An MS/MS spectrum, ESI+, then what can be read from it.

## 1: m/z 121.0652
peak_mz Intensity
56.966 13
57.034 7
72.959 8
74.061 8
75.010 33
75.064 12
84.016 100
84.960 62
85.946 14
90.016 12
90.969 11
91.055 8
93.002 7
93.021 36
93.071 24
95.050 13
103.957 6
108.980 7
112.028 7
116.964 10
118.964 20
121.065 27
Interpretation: Best ion formula, uncertain: C8H9O+. Possibly formed in the source. Much of the strong signal is not assigned to this ion. Retention 4 s.

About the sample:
Organism: Mus musculus
Mass spectrometer: Q-Exactive
Preparation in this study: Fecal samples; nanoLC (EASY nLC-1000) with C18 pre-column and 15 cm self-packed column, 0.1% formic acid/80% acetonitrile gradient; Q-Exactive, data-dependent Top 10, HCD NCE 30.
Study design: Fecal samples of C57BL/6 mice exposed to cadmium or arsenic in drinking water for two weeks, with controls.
Time: 2 weeks exposure
Method: nanoLC Q-Exactive positive DDA
Material: feces
Medium: drinking water
Strain: C57BL/6
Project: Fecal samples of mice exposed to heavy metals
